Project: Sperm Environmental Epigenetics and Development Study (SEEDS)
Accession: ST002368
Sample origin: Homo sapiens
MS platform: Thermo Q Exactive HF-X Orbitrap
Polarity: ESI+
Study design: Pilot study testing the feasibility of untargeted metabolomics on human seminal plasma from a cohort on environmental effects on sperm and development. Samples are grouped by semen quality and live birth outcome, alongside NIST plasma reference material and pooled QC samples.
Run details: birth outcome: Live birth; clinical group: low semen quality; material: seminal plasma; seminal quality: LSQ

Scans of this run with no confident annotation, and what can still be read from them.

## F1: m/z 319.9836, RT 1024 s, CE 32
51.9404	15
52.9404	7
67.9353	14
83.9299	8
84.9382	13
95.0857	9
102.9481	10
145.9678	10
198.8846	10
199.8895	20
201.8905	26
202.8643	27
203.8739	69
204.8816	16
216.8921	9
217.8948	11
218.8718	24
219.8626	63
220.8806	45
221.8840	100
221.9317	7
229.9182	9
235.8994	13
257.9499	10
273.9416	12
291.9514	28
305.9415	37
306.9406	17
Reads as inorganic or metal-containing ion.

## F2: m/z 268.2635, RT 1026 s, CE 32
55.0549	11	C4H7+
57.0700	17	C4H9+
69.0700	21	C5H9+
71.0858	10	C5H11+
81.0704	15	C6H9+
83.0858	30	C6H11+
95.0855	20	C7H11+
97.1012	28	C7H13+
100.0765	11	C5H10NO+
106.9442	12
106.9644	10
107.9614	28
108.9594	33
109.1018	12	C8H13+
111.0807	11	C7H11O+
111.1176	15	C8H15+
114.0918	10	C6H12NO+
135.1174	15	C10H15+
149.1337	10
200.8974	14
221.9555	20
222.9509	22
233.2270	28	C17H29+ loss of H2O + NH3
239.9661	10
240.9633	17
251.2365	29	C17H31O+ loss of NH3
253.9814	19
268.2646	100	C17H34NO+ precursor
Best ion formula, uncertain: C17H34NO+.

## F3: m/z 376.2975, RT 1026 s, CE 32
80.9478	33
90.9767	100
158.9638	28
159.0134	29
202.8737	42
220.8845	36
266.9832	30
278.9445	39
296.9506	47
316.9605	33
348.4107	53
Best ion formula, uncertain: C22H43KNO+. This ion alone may not settle the call. The spectrum may be mixed.

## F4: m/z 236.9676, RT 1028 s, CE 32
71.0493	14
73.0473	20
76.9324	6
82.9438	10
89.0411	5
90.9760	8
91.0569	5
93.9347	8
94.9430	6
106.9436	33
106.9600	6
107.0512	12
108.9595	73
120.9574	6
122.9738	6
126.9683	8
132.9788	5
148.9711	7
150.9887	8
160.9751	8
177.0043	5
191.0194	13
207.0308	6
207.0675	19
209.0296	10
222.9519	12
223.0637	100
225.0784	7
Reads as iron adduct ion (FeC4H6N4O3Na+). The spectrum may be mixed.

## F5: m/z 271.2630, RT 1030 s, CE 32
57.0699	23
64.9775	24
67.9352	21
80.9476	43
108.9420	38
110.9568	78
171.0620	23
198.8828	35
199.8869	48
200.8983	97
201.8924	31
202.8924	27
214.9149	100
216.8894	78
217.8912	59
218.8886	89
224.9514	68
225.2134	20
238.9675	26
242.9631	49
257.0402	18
The ion is C17H35O2+. A better scan would help confirm this. Much of the strong signal is not assigned to this ion. The spectrum may be mixed.

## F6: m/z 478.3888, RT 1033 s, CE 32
59.0608	10
60.0810	100	C3H10N+
80.9478	10
86.0967	6	C5H12N+
90.9759	5
234.9318	6
Best ion formula, uncertain: C29H52NO4+. A better scan would help confirm this.

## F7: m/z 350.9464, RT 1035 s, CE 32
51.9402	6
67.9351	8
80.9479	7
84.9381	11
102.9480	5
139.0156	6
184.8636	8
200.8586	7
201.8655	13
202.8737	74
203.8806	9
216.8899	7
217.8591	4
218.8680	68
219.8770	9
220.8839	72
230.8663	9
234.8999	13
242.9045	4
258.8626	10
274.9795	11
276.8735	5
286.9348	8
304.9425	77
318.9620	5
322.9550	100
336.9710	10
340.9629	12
Reads as inorganic or metal-containing ion. The spectrum may be mixed.

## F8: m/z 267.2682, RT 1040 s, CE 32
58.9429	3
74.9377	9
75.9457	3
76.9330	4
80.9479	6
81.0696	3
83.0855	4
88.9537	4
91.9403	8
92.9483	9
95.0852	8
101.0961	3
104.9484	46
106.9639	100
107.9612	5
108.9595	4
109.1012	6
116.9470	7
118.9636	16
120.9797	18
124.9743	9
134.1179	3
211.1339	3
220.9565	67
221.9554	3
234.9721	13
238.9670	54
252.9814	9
Best ion formula, uncertain: C18H35O+. Much of the strong signal is not assigned to this ion. The spectrum may be mixed.

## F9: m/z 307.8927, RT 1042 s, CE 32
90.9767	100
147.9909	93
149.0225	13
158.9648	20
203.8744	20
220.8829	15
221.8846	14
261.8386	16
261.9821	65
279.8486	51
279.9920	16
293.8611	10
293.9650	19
Reads as inorganic or metal-containing ion. The spectrum may be mixed.

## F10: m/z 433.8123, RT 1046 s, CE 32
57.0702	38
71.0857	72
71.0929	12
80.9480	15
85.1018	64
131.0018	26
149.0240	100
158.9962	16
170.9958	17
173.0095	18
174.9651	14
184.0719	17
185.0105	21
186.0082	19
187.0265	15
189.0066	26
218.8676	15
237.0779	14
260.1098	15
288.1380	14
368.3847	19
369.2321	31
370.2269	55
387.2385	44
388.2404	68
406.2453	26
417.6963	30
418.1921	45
Small ions: 85.1018 C6H13+, 71.0857 C5H11+, 57.0702 C4H9+. The spectrum may be mixed.

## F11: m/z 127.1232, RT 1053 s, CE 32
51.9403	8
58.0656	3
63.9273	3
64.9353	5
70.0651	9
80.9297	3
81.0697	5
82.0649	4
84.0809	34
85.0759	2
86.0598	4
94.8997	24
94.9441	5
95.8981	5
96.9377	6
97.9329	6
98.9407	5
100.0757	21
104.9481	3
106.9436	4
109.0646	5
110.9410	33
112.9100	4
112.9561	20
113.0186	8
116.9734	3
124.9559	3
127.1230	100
The ion is C7H15N2+. This ion alone may not settle the call. The spectrum may be mixed.

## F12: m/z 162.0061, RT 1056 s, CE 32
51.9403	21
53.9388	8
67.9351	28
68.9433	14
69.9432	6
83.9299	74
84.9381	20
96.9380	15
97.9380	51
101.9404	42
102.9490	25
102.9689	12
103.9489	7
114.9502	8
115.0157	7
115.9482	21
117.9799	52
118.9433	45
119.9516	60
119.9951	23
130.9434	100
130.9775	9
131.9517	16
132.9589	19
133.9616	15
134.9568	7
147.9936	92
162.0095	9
Reads as inorganic or metal-containing ion. The spectrum may be mixed.

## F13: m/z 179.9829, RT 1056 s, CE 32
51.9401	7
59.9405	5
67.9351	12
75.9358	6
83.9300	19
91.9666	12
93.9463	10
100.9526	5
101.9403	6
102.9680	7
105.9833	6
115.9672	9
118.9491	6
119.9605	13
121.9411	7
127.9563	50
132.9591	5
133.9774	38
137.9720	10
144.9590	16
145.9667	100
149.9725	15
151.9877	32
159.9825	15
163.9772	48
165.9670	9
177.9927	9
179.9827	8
Reads as inorganic or metal-containing ion. The spectrum may be mixed.

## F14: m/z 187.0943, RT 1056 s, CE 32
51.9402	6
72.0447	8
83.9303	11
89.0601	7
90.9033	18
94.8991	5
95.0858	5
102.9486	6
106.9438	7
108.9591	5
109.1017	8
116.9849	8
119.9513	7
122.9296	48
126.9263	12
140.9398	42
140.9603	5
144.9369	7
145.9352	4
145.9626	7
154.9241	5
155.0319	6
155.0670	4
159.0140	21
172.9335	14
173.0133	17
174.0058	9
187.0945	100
Small ions: 89.0601 C4H9O2+. Often a marker: 89.0601 (polyethylene glycol unit); isomers are possible. The spectrum may be mixed.

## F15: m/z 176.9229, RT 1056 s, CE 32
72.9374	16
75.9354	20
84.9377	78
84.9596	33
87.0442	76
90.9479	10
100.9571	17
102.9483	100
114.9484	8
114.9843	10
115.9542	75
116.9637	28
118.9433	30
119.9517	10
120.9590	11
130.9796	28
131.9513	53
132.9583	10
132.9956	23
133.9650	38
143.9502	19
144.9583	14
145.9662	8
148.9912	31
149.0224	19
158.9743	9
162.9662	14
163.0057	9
Reads as inorganic or metal-containing ion. The spectrum may be mixed.

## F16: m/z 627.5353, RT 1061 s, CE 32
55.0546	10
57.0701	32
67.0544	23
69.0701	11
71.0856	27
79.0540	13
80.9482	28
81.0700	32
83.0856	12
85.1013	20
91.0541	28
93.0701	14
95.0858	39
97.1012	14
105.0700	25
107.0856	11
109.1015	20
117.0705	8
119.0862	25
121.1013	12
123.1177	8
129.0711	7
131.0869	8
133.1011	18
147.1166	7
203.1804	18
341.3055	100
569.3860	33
Small ions: 147.1166 C11H15+, 133.1011 C10H13+, 121.1013 C9H13+, 119.0862 C9H11+, 117.0705 C9H9+, 109.1015 C8H13+, 107.0856 C8H11+, 105.0700 C8H9+, 97.1012 C7H13+, 95.0858 C7H11+, 93.0701 C7H9+, 91.0541 C7H7+, 85.1013 C6H13+, 83.0856 C6H11+, 81.0700 C6H9+, 79.0540 C6H7+, 71.0856 C5H11+, 69.0701 C5H9+, 67.0544 C5H7+, 57.0701 C4H9+, 55.0546 C4H7+. Often a marker: 91.0541 (benzyl or tropylium); isomers are possible.

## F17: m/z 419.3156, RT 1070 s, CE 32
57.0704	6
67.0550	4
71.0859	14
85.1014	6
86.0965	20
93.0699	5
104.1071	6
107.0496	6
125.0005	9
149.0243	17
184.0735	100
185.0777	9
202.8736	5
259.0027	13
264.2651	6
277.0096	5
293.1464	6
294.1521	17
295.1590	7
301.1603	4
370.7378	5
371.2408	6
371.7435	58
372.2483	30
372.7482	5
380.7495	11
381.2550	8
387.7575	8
Small ions: 107.0496 C7H7O+, 104.1071 C5H14NO+, 93.0699 C7H9+, 86.0965 C5H12N+, 85.1014 C6H13+, 71.0859 C5H11+, 57.0704 C4H9+.

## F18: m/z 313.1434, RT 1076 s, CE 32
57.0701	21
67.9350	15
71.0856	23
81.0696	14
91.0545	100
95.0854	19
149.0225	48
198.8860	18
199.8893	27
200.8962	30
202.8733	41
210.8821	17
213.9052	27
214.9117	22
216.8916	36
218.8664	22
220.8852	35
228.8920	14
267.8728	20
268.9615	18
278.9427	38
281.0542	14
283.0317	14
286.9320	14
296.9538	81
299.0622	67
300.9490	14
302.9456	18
Small ions: 95.0854 C7H11+, 91.0545 C7H7+, 81.0696 C6H9+, 71.0856 C5H11+, 57.0701 C4H9+. Often a marker: 91.0545 (benzyl or tropylium); isomers are possible. The spectrum may be mixed.

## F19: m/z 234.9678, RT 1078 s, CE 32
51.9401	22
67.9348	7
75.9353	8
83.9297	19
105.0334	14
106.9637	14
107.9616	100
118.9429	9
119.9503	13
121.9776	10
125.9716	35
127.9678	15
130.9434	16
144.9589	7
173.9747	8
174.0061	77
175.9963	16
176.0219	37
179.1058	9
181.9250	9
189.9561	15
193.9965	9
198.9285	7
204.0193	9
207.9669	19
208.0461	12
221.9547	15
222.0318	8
Reads as inorganic or metal-containing ion.
